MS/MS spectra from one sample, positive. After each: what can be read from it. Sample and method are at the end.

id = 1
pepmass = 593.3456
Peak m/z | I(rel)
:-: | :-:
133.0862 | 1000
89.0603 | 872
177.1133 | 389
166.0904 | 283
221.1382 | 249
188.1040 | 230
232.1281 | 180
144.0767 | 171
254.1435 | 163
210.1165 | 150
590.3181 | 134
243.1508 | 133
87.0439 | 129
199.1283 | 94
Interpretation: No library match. No formula scored well. By mass alone: 144.0767 C5H10N3O2+, 89.0603 C4H9O2+, 87.0439 C4H7O2+. Elutes at 216 s.

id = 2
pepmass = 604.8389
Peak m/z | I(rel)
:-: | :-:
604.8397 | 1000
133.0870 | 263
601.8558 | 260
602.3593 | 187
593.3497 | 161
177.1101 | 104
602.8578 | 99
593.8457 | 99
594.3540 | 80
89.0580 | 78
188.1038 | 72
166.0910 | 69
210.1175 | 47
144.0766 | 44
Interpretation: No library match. No formula scored well. By mass alone: 144.0766 C5H10N3O2+. Elutes at 216 s.

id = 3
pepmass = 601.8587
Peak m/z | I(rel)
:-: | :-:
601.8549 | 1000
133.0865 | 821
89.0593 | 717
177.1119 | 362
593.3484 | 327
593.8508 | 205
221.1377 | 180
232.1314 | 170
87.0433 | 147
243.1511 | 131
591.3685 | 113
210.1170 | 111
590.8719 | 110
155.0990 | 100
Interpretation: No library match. No formula scored well. By mass alone: 89.0593 C4H9O2+, 87.0433 C4H7O2+. Elutes at 216 s.

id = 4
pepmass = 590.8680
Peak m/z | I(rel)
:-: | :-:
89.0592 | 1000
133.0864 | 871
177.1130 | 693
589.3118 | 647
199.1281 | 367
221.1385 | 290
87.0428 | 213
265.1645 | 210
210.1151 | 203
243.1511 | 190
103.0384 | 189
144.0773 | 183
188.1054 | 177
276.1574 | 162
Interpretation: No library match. No formula scored well. By mass alone: 103.0384 C4H7O3+, 89.0592 C4H9O2+. Elutes at 217 s.

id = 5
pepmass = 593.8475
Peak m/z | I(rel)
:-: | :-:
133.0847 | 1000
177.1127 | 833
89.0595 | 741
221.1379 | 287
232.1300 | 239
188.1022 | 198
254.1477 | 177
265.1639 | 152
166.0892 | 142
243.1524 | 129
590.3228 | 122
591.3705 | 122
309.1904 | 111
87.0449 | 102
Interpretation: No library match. No formula scored well. By mass alone: 89.0595 C4H9O2+, 87.0449 C4H7O2+. Elutes at 217 s.

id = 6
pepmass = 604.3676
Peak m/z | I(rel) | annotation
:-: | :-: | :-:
133.0861 | 1000 | 
89.0594 | 804 | C4H9O2+
177.1126 | 792 | C8H17O4+
221.1403 | 491 | C13H19NO2+•
199.1247 | 237 | 
155.1002 | 217 | 
87.0439 | 182 | C4H7O2+
265.1647 | 171 | C12H25O6+
243.1534 | 147 | 
601.8598 | 145 | 
602.3611 | 119 | 
593.3480 | 119 | 
102.0698 | 105 | 
175.0957 | 88 | C8H15O4+
Interpretation: Best ion formula, uncertain: C30H54NO11+. A better scan would help confirm this. Elutes at 217 s.

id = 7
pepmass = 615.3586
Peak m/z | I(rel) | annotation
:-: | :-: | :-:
133.0857 | 1000 | 
89.0597 | 841 | C4H9O2+
177.1127 | 609 | C8H17O4+
221.1398 | 336 | C10H21O5+
188.1034 | 328 | 
612.3323 | 291 | 
166.0907 | 266 | 
210.1198 | 263 | 
254.1449 | 250 | 
611.8308 | 248 | 
199.1256 | 229 | 
613.3727 | 147 | 
178.1163 | 138 | 
615.3673 | 131 | 
Interpretation: Best ion formula, uncertain: C28H55O14+. This ion alone may not settle the call. Elutes at 217 s.

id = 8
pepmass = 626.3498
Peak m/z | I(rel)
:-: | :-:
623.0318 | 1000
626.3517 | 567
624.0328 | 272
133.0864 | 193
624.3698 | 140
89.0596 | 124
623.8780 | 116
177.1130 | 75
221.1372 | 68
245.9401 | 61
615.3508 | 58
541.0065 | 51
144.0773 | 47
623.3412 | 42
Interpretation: Best ion formula, uncertain: C30H53NNaO11+. This ion alone may not settle the call. Some main peaks are unassigned, so the spectrum may be mixed. Elutes at 218 s.

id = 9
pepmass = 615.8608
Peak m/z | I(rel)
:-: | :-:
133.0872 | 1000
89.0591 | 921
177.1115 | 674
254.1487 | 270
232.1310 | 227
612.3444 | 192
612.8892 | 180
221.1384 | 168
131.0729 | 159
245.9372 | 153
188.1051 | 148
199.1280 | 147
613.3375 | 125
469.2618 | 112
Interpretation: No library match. No formula scored well. By mass alone: 89.0591 C4H9O2+. Elutes at 218 s.

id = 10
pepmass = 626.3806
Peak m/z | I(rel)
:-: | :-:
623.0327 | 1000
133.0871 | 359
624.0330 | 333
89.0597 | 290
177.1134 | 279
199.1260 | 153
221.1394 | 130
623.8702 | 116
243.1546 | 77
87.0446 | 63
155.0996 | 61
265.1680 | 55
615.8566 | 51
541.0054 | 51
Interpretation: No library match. No formula scored well. By mass alone: 89.0597 C4H9O2+, 87.0446 C4H7O2+. Elutes at 219 s.

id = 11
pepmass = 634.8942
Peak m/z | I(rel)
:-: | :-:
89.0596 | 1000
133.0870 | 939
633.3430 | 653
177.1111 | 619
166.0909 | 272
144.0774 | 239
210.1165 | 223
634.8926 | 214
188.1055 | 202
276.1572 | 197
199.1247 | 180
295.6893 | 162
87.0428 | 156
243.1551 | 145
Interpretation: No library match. No formula scored well. By mass alone: 89.0596 C4H9O2+. Elutes at 219 s.

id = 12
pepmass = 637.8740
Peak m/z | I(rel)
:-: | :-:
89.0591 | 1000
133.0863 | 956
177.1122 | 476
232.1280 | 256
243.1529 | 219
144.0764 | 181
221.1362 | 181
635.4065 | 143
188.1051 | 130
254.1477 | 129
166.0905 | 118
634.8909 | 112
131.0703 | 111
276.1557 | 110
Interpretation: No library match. No formula scored well. By mass alone: 144.0764 C5H10N3O2+, 89.0591 C4H9O2+. Elutes at 219 s.

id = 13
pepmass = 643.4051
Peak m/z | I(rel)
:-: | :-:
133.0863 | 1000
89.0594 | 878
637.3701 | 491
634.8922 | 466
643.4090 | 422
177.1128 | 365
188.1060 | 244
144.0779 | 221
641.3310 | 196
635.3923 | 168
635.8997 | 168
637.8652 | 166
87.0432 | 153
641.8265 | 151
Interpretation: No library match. No formula scored well. By mass alone: 89.0594 C4H9O2+, 87.0432 C4H7O2+. Elutes at 219 s.

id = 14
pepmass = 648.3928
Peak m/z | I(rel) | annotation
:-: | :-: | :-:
177.1123 | 1000 | C8H17O4+
133.0861 | 958 | 
89.0598 | 688 | C4H9O2+
645.8871 | 412 | 
221.1385 | 395 | C10H21O5+
199.1274 | 314 | 
243.1528 | 282 | 
265.1665 | 212 | C12H25O6+
155.1002 | 211 | 
646.3890 | 179 | 
628.3206 | 168 | 
637.8737 | 140 | 
87.0430 | 138 | 
178.1187 | 110 | 
Interpretation: Best ion formula, uncertain: C32H58NO12+. A better scan would help confirm this. Elutes at 221 s.

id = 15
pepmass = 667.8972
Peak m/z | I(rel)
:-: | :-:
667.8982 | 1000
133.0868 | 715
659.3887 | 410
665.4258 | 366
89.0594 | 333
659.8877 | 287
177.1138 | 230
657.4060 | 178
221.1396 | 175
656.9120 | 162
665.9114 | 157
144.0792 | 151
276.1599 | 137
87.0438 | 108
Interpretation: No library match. No formula scored well. By mass alone: 89.0594 C4H9O2+, 87.0438 C4H7O2+. Elutes at 221 s.

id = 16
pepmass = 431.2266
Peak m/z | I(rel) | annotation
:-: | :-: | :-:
431.2266 | 1000 | precursor
133.0870 | 389 | 
89.0590 | 371 | C4H9O2+
124.0803 | 284 | 
177.1119 | 166 | C8H17O4+
155.1005 | 161 | 
102.0669 | 147 | 
146.0948 | 89 | 
111.0731 | 73 | 
80.0536 | 61 | 
87.0433 | 54 | C4H7O2+
190.1241 | 48 | 
188.1049 | 45 | 
107.0707 | 45 | C4H11O3+
Interpretation: Ion C19H36NaO9+, likely [M+Na]+ of C19H36O9; structure open. This ion alone may not settle the call. Elutes at 221 s.

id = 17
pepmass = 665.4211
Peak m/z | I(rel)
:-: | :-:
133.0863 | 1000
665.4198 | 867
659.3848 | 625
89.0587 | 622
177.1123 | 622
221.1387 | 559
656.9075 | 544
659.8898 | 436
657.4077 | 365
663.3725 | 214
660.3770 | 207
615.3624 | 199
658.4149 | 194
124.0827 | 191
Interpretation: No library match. No formula scored well. Elutes at 221 s.

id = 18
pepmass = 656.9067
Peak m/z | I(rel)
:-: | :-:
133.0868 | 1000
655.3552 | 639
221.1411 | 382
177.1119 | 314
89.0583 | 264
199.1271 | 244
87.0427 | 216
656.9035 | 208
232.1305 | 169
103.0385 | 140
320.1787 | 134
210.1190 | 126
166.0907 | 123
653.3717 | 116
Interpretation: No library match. No formula scored well. By mass alone: 103.0385 C4H7O3+. Elutes at 222 s.

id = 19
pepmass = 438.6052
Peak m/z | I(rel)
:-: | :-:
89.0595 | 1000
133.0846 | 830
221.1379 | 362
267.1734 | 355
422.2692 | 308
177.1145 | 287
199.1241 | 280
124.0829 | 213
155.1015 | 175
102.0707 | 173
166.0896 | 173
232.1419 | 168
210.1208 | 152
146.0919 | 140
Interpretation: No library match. No formula scored well. By mass alone: 146.0919 C5H12N3O2+, 89.0595 C4H9O2+. Elutes at 222 s.

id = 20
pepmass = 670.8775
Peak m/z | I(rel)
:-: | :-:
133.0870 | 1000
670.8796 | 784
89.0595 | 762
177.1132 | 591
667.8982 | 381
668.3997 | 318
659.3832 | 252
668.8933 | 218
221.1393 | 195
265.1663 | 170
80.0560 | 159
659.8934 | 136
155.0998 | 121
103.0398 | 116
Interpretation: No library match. No formula scored well. By mass alone: 103.0398 C4H7O3+, 89.0595 C4H9O2+. Elutes at 222 s.

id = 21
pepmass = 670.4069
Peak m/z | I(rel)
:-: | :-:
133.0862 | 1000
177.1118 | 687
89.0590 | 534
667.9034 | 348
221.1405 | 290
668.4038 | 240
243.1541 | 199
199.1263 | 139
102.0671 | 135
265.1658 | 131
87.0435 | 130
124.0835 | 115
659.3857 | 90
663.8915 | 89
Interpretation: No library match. No formula scored well. By mass alone: 89.0590 C4H9O2+, 87.0435 C4H7O2+. Elutes at 223 s.

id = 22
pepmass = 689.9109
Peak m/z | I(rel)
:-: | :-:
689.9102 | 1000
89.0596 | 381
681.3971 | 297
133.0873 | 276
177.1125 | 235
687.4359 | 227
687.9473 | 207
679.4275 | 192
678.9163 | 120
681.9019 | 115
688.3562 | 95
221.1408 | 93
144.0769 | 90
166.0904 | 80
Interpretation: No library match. No formula scored well. By mass alone: 89.0596 C4H9O2+. Elutes at 223 s.

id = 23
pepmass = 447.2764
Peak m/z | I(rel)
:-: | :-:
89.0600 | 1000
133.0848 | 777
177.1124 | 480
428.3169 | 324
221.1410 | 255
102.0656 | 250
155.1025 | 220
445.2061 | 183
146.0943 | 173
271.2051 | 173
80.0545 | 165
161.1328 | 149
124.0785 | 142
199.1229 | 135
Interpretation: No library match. No formula scored well. By mass alone: 161.1328 C12H17+, 102.0656 C3H8N3O+, 89.0600 C4H9O2+. Elutes at 223 s.

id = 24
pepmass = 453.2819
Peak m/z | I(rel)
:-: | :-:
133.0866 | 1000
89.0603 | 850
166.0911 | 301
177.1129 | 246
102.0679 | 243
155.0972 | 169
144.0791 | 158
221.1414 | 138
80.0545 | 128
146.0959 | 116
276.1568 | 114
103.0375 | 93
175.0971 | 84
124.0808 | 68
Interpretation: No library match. No formula scored well. By mass alone: 89.0603 C4H9O2+. Elutes at 223 s.

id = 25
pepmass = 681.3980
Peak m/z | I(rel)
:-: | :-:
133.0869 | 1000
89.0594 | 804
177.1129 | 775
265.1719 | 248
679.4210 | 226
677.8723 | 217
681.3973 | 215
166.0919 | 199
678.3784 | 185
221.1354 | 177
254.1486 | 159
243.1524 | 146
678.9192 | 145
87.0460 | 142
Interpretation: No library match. No formula scored well. By mass alone: 89.0594 C4H9O2+. Elutes at 223 s.

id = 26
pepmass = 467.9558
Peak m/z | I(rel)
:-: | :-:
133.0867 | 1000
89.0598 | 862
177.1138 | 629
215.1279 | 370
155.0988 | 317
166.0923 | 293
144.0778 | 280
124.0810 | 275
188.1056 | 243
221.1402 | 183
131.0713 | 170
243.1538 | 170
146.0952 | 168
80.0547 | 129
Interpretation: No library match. No formula scored well. By mass alone: 131.0713 C6H11O3+, 89.0598 C4H9O2+. Elutes at 224 s.

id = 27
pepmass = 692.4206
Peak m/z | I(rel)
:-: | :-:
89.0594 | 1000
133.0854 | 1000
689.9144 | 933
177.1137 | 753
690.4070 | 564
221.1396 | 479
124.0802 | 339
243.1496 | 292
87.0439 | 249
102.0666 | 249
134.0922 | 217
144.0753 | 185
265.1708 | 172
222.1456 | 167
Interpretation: Best ion formula, uncertain: C34H62NO13+. A better scan would help confirm this. Elutes at 225 s.

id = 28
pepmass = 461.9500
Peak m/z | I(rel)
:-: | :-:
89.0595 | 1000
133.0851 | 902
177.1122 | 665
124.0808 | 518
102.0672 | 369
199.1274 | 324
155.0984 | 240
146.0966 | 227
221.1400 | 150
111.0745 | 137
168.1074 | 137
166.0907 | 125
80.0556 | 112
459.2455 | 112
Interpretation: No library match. No formula scored well. By mass alone: 146.0966 C10H12N+, 89.0595 C4H9O2+. Elutes at 225 s.

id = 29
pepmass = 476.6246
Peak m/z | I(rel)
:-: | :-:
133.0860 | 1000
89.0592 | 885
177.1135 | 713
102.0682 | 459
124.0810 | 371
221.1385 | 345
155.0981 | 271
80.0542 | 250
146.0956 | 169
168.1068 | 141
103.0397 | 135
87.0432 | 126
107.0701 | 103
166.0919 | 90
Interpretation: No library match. No formula scored well. By mass alone: 107.0701 C4H11O3+, 103.0397 C4H7O3+, 89.0592 C4H9O2+, 87.0432 C4H7O2+. Elutes at 226 s.

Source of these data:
Source: Homo sapiens
Mass spectrometer: maXis
Study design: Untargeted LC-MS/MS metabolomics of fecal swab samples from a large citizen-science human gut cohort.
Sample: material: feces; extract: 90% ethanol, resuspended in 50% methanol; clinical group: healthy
Data set: AmericanGut3K dataset
